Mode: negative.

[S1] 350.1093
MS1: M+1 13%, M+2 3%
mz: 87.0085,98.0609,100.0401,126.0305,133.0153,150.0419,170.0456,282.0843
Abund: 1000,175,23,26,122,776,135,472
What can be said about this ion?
Precursor loses C6H12O6 to 170.0456. Elutes at 3.9 min. CE 35.

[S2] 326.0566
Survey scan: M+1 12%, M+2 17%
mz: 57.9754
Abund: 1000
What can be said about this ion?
Reads as inorganic or metal-containing ion. A better scan would help confirm this. (p = 0.78). Elutes at 3.9 min. CE 35.

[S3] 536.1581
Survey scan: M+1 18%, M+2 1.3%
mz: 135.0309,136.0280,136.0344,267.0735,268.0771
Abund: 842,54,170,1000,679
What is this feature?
Composition C20H23N8O10-; not identified further. What was isolated is the M+1 isotope of that ion. (p = 0.97). Elutes at 4.0 min. CE 35.

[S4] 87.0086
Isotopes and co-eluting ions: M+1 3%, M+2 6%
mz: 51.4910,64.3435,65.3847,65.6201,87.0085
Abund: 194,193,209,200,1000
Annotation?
Composition C3H3O3-; not identified further. May be an in-source fragment. Elutes at 4.0 min. CE 35.

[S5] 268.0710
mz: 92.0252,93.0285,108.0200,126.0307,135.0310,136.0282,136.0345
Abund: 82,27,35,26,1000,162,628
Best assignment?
Not annotated. The spectrum may be mixed. Elutes at 4.0 min. CE 35.

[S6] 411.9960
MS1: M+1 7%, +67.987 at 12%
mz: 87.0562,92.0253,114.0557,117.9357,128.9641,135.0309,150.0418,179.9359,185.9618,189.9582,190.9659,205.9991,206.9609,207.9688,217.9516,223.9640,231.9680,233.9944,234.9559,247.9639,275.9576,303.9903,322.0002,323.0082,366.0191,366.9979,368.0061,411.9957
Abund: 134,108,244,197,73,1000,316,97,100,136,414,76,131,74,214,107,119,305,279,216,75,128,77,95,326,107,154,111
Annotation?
Precursor loses CO2 to 368.0061. Elutes at 4.0 min. CE 35.

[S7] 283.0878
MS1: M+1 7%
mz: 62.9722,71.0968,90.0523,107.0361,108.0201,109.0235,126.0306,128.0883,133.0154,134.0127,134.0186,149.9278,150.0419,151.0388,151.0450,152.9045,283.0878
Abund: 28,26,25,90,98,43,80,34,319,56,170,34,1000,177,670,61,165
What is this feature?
Tentatively Guanosine, Nc1nc2c(ncn2C2OC(CO)C(O)C2O)c(=O)[nH]1 (C10H13N5O5, [M-H]-). Class: Purine nucleosides. What was isolated is the M+1 isotope of that ion. (p = 0.61). Elutes at 4.0 min. CE 35.

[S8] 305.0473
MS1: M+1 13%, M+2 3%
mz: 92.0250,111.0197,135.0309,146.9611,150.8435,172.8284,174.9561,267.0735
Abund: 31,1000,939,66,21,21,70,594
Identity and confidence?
Likely Inosine, O=c1nc[nH]c2c1ncn2C1OC(CO)C(O)C1O (C10H12N4O5, [M+Cl]-). Class: Purine nucleosides. What was isolated is the M+2 isotope of that ion. (p = 0.74). Elutes at 4.0 min. CE 35.

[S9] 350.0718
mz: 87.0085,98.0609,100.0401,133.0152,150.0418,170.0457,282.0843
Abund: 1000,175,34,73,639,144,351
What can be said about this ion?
Tentatively Guanosine, Nc1nc2c(ncn2C2OC(CO)C(O)C2O)c(=O)[nH]1 (C10H13N5O5, [M-H+HCOONa]-). Class: Purine nucleosides. This ion alone may not settle the call. (p = 0.59) The spectrum may be mixed. Elutes at 4.0 min. CE 35.
Peak formulas, by exact mass: 87.0085 = C3H3O3-; 98.0609 = C5H8NO-; 150.0418 = C5H4N5O-; 170.0457 = C7H8NO4-; 282.0843 = C10H12N5O5-

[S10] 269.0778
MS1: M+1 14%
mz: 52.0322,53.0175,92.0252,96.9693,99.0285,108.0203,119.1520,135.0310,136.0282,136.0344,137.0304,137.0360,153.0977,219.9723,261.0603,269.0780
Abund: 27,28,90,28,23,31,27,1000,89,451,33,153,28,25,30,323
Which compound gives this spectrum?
Tentative composition C11H13N2O6-. This ion alone may not settle the call. Elutes at 4.0 min. CE 35.

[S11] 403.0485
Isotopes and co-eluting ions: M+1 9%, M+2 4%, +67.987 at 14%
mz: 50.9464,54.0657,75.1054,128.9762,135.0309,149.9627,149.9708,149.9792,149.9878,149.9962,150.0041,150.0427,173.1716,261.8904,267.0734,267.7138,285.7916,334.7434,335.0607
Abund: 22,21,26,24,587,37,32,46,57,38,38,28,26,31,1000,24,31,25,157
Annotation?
Tentative formulas, best first: C13H16N4O7PS- (63% of fragment height). Elutes at 4.0 min. CE 35.

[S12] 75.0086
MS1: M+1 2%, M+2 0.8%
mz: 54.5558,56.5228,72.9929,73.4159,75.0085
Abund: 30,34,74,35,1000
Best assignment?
Composition C2H3O3-; not identified further. A better scan would help confirm this. Elutes at 4.0 min. CE 35.

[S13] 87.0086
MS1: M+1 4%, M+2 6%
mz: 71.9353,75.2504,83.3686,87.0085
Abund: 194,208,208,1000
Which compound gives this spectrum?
Composition C3H3O3-; not identified further. May be an in-source fragment. Elutes at 4.1 min. CE 35.

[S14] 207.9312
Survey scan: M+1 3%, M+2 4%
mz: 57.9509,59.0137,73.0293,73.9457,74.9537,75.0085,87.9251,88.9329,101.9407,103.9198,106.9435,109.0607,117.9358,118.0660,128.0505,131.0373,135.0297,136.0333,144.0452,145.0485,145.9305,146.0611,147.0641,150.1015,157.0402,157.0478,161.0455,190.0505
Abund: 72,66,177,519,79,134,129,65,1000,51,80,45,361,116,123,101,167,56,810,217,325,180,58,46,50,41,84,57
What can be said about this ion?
Probably not a sample metabolite as such: iron adduct ion, FeC3H4O7-. (p = 0.66). Elutes at 4.1 min. CE 35.

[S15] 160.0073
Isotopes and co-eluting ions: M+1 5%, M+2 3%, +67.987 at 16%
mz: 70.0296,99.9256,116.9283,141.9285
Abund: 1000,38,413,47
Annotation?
Tentatively 3-formyl-1,3-thiazolidine-4-carboxylic acid, O=CN1CSCC1C(=O)O (C5H7NO3S, [M-H]-). Class: Carboxylic acids and derivatives. (p = 0.54). Elutes at 4.1 min. CE 35.
Peak formulas, by exact mass: 70.0296 = C3H4NO-
Chance of each structure for C5H7NO3S [M-H]-: 54% 3-formyl-1,3-thiazolidine-4-carboxylic acid, O=CN1CSCC1C(=O)O; 46% something else

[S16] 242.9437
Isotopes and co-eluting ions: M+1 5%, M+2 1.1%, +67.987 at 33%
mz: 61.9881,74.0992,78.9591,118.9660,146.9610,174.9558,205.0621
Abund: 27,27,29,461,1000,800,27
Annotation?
Reads as inorganic or metal-containing ion. A better scan would help confirm this. (p = 0.78). Elutes at 4.1 min. CE 35.

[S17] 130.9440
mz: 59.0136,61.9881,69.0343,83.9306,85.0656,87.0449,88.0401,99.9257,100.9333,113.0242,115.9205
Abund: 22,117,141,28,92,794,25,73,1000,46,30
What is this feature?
Reads as inorganic or metal-containing ion. A better scan would help confirm this. (p = 0.78) The spectrum may be mixed. Elutes at 4.1 min. CE 35.

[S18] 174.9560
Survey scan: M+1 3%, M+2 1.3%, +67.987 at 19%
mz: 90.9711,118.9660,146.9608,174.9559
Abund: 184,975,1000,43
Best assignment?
Probably not a sample metabolite as such: calcium adduct ion, CaC3H3O6-. (p = 0.89). Elutes at 4.1 min. CE 35.

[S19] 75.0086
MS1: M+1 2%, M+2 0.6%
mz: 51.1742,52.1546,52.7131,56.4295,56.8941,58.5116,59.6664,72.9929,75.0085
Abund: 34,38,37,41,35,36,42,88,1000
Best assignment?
Composition C2H3O3-; not identified further. A better scan would help confirm this. Elutes at 4.1 min. CE 35.

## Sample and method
Sample origin: Homo sapiens
MS platform: Thermo Fusion Tribrid Orbitrap
Run details: clinical group: ulcerative colitis; treatment: before FMT-AID; material: colon biopsy; chromatography: Reversed phase; ACQUITY UPLC CSH C18 (100 x 1 mm, 1.7 um); factor: Pre-FMT; sample source: Biopsy
Project: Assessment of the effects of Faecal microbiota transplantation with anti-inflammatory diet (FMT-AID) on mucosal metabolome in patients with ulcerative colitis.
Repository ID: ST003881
